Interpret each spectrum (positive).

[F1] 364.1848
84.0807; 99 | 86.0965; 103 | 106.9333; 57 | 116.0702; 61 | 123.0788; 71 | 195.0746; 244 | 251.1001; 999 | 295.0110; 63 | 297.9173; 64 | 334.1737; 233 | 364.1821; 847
Precursor loses CH2O to 334.1737. Small ions: 116.0702 C5H10NO2+, 86.0965 C5H12N+, 84.0807 C5H10N+. Retention 2.6 min.

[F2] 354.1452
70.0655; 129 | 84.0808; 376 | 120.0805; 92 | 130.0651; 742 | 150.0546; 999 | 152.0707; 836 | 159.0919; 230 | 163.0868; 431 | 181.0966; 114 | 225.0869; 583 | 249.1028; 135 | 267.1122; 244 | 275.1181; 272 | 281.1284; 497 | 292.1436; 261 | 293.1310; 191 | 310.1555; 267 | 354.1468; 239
Ion C19H20N3O4+, likely [M+H]+ of C19H19N3O4; structure open. Estimated probability 0.86. Retention 2.6 min.
Structure candidates for C19H19N3O4 [M+H]+, most likely first: 46% Cc1ncc(CO)c(C2NC(C(=O)O)Cc3c2[nH]c2ccccc32)c1O; 9% Cc1ncc(CO)c(C=NC(Cc2c[nH]c3ccccc23)C(=O)O)c1O; 3% O=C(O)C1=CC(=CC=NC(Cc2c[nH]c3ccccc23)C(=O)O)CCN1; 42% something else
Peaks: 70.0655 = C4H8N+; 84.0808 = C5H10N+; 120.0805 = C8H10N+; 130.0651 = C9H8N+; 150.0546 = C8H8NO2+; 152.0707 = C8H10NO2+; 159.0919 = C10H11N2+; 163.0868 = C9H11N2O+; 181.0966 = C9H13N2O2+; 225.0869 = C10H13N2O4+; 249.1028 = C16H13N2O+; 267.1122 = C16H15N2O2+ (loss of C3H5NO2); 275.1181 = C18H15N2O+ (loss of CH5NO3); 281.1284 = C17H17N2O2+ (loss of C2H3NO2); 292.1436 = C18H18N3O+ (loss of CH2O3); 310.1555 = C18H20N3O2+ (loss of CO2); 354.1468 = C19H20N3O4+ (precursor)

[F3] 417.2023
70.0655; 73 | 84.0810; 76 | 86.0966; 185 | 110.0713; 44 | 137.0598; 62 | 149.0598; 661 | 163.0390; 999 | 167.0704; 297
Ranked ion formulas (unconfirmed): C22H29N2O6+, score 0.61. The first would be C22H28N2O6 as [M+H]+. Under C22H29N2O6+: main product ions: 167.0704 C9H11O3+, 163.0390 C9H7O3+, 149.0598 C9H9O2+, 137.0598 C8H9O2+, 86.0966 C5H12N+, 84.0810 C5H10N+, 70.0655 C4H8N+. Retention 2.6 min.

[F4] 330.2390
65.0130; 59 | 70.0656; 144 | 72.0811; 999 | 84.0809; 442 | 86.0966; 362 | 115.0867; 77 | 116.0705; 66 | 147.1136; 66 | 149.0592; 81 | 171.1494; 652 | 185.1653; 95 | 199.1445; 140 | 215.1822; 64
Ion C16H32N3O4+, likely [M+H]+ of C16H31N3O4; structure open. Estimated probability 0.95. Retention 2.6 min.
Structure candidates for C16H31N3O4 [M+H]+, most likely first: 29% Val-Val-Leu, CC(C)CC(NC(=O)C(NC(=O)C(N)C(C)C)C(C)C)C(=O)O; 18% Val-Val-Ile, CCC(C)C(NC(=O)C(NC(=O)C(N)C(C)C)C(C)C)C(=O)O; 53% something else
Peaks: 65.0130 = C3HN2+; 70.0656 = C4H8N+; 72.0811 = C4H10N+; 84.0809 = C5H10N+; 86.0966 = C5H12N+; 115.0867 = C5H11N2O+; 116.0705 = C5H10NO2+; 147.1136 = C6H15N2O2+; 149.0592 = C9H9O2+; 171.1494 = C9H19N2O+; 185.1653 = C10H21N2O+; 199.1445 = C10H19N2O2+

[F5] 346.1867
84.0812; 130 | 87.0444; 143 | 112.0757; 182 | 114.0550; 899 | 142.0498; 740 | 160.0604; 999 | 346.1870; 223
Small ions: 142.0498 C6H8NO3+, 114.0550 C5H8NO2+, 112.0757 C6H10NO+, 87.0444 C4H7O2+, 84.0812 C5H10N+. Retention 2.6 min.

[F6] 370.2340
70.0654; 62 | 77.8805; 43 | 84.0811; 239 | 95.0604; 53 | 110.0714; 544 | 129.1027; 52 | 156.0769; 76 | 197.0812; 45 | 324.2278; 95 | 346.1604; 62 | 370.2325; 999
Tentative composition C18H32N3O5+. Estimated probability 0.84. Retention 2.6 min.
Peaks: 70.0654 = C4H8N+; 84.0811 = C5H10N+; 95.0604 = C5H7N2+; 110.0714 = C5H8N3+; 129.1027 = C6H13N2O+; 156.0769 = C6H10N3O2+; 197.0812 = C10H13O4+; 324.2278 = C17H30N3O3+ (loss of CH2O2); 370.2325 = C18H32N3O5+ (precursor)

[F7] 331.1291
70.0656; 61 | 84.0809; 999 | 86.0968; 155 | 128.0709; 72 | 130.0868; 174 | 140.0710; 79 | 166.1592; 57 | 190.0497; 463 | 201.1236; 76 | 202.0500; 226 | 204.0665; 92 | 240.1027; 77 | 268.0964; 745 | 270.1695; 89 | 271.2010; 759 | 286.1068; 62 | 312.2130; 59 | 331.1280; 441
Tentative composition C17H19N2O5+. Another ion of the same compound would help confirm this. Estimated probability 0.62. Retention 2.6 min.
Peaks: 70.0656 = C4H8N+; 84.0809 = C5H10N+; 86.0968 = C5H12N+; 128.0709 = C6H10NO2+; 130.0868 = C6H12NO2+; 140.0710 = C7H10NO2+; 190.0497 = C10H8NO3+; 202.0500 = C11H8NO3+; 204.0665 = C11H10NO3+; 240.1027 = C15H14NO2+ (loss of C2H5NO3); 268.0964 = C16H14NO3+ (loss of CH5NO2); 286.1068 = C16H16NO4+ (loss of CH3NO); 331.1280 = C17H19N2O5+ (precursor)

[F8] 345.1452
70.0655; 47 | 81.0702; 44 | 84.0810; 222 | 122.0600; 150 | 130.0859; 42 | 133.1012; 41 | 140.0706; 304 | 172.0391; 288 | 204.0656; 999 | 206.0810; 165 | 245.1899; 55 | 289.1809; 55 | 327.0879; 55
Small ions: 140.0706 C7H10NO2+, 122.0600 C7H8NO+, 84.0810 C5H10N+. Ranked ion formulas (unconfirmed): C18H21N2O5+, score 0.22. Retention 2.6 min.

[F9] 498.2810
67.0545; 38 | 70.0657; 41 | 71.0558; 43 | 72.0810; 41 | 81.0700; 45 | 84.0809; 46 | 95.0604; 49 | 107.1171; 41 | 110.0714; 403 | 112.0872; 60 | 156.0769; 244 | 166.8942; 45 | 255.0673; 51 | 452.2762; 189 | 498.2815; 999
Tentative composition C24H40N3O8+. A better scan would help confirm this. Estimated probability 0.71. Retention 2.6 min.
Peaks: 67.0545 = C5H7+; 70.0657 = C4H8N+; 72.0810 = C4H10N+; 81.0700 = C6H9+; 84.0809 = C5H10N+; 95.0604 = C5H7N2+; 110.0714 = C5H8N3+; 112.0872 = C5H10N3+; 156.0769 = C6H10N3O2+; 452.2762 = C23H38N3O6+ (loss of CH2O2); 498.2815 = C24H40N3O8+ (precursor)

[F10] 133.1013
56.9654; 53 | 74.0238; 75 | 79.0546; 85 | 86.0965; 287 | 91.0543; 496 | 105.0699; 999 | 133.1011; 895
Precursor loses C2H4 to 105.0699, C3H6 to 91.0543. Small ions: 105.0699 C8H9+, 91.0543 C7H7+, 79.0546 C6H7+. Retention 2.6 min.

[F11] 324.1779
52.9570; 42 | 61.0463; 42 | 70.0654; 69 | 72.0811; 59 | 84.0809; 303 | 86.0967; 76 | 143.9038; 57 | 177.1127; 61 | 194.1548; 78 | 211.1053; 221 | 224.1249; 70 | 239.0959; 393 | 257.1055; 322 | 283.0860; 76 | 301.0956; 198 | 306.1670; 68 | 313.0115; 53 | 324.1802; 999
Precursor loses H2O to 306.1670. Small ions: 86.0967 C5H12N+, 84.0809 C5H10N+, 72.0811 C4H10N+, 70.0654 C4H8N+. Retention 2.7 min.

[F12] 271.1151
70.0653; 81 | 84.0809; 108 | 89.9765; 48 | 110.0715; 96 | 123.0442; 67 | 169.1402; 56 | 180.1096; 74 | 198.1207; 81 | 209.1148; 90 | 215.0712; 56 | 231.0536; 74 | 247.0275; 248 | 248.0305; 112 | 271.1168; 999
Small ions: 84.0809 C5H10N+, 70.0653 C4H8N+. Retention 2.7 min.

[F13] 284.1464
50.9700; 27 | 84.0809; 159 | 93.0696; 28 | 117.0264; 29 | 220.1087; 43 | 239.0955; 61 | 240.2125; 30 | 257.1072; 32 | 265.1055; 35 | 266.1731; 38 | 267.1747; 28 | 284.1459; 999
Tentative composition C18H22NS+. Retention 2.7 min.

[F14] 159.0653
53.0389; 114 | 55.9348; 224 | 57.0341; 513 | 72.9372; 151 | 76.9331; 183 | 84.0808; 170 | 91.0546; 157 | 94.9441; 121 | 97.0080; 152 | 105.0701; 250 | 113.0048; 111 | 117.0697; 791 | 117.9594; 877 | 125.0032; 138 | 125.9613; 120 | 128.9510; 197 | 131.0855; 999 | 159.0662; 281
Small ions: 105.0701 C8H9+, 91.0546 C7H7+, 57.0341 C3H5O+, 53.0389 C4H5+. Retention 2.7 min.

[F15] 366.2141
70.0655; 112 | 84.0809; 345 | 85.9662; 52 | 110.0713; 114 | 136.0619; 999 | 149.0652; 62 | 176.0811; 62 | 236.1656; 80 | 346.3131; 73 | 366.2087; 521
Small ions: 136.0619 C5H6N5+, 110.0713 C5H8N3+, 84.0809 C5H10N+, 70.0655 C4H8N+. Retention 2.7 min.

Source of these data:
Organism: Mus musculus
Acquired on: Q Exactive
Run details: time: necropsy; material: stool; treatment: MV; method: C18 reverse phase, positive mode, Q Exactive; extract: methanol-water (1:1); sleep: sleep deprivation; strain: C57BL/6N; latitude and longitude as deposited: 42.06 N, 87.67 W
Dataset: ONR Primary - Stool
